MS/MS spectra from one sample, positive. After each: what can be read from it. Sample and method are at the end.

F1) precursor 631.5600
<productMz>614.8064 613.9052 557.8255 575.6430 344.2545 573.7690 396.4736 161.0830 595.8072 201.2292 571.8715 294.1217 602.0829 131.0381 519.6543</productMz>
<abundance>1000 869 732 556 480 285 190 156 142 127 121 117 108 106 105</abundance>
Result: Ion formula probably C41H75O4+. A better scan would help confirm this. Elutes at 3235 s.

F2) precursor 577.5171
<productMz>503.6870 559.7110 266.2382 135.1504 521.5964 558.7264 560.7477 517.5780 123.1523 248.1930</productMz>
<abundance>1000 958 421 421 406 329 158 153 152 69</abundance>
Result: Composition C37H69O4+; not identified further. A better scan would help confirm this. Elutes at 3180 s.

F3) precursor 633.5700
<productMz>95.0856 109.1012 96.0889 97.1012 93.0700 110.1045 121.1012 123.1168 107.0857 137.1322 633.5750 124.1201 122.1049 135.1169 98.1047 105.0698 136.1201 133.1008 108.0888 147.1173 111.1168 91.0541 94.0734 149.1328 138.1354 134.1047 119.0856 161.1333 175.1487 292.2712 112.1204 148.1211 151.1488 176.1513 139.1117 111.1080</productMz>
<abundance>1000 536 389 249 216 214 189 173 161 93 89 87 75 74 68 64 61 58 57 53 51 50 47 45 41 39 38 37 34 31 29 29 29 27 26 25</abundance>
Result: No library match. No confident formula. Small ions: 121.1012 C9H13+, 109.1012 C8H13+, 97.1012 C7H13+, 95.0856 C7H11+, 93.0700 C7H9+. Elutes at 3264 s.

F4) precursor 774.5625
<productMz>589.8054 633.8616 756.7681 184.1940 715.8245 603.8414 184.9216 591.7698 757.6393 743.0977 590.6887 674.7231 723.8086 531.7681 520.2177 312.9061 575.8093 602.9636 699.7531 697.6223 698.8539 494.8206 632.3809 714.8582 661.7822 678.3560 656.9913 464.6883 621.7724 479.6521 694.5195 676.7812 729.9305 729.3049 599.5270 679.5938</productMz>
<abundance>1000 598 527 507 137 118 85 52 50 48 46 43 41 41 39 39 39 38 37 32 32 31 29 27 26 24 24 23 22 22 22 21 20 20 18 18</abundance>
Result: Ion formula probably C42H81NO9P+. Much of the strong signal is not assigned to this ion. Elutes at 3231 s.

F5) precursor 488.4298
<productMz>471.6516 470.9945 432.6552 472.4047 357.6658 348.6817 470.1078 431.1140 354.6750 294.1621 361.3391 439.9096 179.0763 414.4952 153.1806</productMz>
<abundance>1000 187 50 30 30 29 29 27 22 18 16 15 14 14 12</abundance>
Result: Ion formula probably C28H58NO5+. This ion alone may not settle the call. Much of the strong signal is not assigned to this ion. Elutes at 3247 s.

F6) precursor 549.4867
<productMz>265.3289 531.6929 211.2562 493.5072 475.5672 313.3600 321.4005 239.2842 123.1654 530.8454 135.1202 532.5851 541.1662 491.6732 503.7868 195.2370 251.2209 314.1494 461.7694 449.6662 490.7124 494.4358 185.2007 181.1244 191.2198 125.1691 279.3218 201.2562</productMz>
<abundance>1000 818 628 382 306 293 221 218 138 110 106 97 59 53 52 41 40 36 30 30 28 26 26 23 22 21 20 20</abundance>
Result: Composition C35H65O4+; not identified further. A better scan would help confirm this. Elutes at 3215 s.

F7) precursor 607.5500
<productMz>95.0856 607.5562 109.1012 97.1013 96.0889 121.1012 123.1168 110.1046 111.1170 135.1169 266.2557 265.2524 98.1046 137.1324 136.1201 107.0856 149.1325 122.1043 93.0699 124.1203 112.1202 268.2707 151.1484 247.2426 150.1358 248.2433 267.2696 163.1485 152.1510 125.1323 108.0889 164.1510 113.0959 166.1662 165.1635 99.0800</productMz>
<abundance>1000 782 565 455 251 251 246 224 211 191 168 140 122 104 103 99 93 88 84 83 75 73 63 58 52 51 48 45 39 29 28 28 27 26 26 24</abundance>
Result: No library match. No confident formula. Small ions: 123.1168 C9H15+, 121.1012 C9H13+, 109.1012 C8H13+, 97.1013 C7H13+, 95.0856 C7H11+. Elutes at 3221 s.

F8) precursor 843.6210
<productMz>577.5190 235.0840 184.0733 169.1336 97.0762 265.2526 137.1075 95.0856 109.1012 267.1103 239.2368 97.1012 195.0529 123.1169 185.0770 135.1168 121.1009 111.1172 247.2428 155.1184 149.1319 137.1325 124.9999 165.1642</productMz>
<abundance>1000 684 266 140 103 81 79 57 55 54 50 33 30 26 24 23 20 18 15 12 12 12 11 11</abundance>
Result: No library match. No confident formula. Small ions: 137.1075 C8H13N2+, 109.1012 C8H13+, 97.0762 C5H9N2+, 95.0856 C7H11+. Elutes at 3174 s.

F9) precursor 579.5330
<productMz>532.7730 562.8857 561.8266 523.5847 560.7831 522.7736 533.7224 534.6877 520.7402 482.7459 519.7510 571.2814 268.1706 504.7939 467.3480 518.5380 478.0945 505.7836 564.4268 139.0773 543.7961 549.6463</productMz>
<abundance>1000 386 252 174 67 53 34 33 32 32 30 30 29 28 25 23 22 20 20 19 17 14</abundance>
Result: Composition C37H71O4+; not identified further. A better scan would help confirm this. Elutes at 3202 s.

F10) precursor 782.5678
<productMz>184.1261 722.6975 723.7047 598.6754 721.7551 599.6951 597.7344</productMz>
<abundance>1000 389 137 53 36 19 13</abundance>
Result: Likely the lipid PC 36:4 (C44H80NO8P, [M+H]+). A better scan would help confirm this. (p = 0.76). Elutes at 3223 s.

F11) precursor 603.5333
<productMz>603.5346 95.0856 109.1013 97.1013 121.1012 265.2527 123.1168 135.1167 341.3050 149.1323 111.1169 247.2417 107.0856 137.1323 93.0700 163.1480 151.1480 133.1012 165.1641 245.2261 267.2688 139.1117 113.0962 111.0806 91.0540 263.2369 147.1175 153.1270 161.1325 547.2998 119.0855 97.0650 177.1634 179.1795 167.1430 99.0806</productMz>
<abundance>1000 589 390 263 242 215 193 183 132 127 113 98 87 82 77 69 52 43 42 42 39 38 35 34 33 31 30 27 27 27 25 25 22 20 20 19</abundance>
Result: Fragments: 121.1012 C9H13+, 109.1013 C8H13+, 97.1013 C7H13+, 95.0856 C7H11+. C39H71O4+; most likely C39H72O5 as [M+H-H2O]+. No structure assigned. Class: Glycerolipids. (p = 0.90). Elutes at 3187 s.

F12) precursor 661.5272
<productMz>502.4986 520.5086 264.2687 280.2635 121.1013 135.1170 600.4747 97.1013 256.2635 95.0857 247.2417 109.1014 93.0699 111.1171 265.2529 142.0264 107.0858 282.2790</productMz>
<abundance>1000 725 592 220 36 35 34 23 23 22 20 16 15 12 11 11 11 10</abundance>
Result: Assigned ions: 520.5086 C34H66NO2+, 502.4986 C34H64NO+, 280.2635 C18H34NO+, 264.2687 C18H34N+. Likely the lipid PE-Cer 34:1;O2 (C36H73N2O6P, [M+H]+). (p = 0.83). Elutes at 3149 s.

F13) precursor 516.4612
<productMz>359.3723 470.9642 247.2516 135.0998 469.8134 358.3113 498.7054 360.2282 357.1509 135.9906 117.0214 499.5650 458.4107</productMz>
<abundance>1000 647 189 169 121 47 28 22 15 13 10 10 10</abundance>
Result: Ion formula probably C30H62NO5+. A better scan would help confirm this. Much of the strong signal is not assigned to this ion. Elutes at 3251 s.

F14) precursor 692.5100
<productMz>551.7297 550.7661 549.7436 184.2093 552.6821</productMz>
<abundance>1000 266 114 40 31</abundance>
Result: Ion formula probably C40H70NO8+. A better scan would help confirm this. Much of the strong signal is not assigned to this ion. Elutes at 3225 s.

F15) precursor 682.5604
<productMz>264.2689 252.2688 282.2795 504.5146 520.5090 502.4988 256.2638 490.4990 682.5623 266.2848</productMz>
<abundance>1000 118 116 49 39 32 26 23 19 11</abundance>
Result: Assigned ions: 282.2795 C18H36NO+, 264.2689 C18H34N+, 252.2688 C17H34N+. Tentatively the lipid HexCer 34:1;O2 (C40H77NO8, [M+H-H2O]+). (p = 0.60). Elutes at 3199 s.

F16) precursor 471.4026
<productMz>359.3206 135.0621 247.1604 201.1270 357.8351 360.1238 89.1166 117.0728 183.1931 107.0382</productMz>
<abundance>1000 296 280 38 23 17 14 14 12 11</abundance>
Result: Composition C28H55O5+; not identified further. A better scan would help confirm this. Much of the strong signal is not assigned to this ion. Elutes at 3245 s.

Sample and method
Source: Homo sapiens
MS platform: LTQ Orbitrap Velos
Run details: material: primary human airway epithelial cells; treatment: icMERS-CoV infection; method: lipidomics LC-MS/MS positive mode, HSS T3 column, LTQ Orbitrap Velos; time: 36 h
Title: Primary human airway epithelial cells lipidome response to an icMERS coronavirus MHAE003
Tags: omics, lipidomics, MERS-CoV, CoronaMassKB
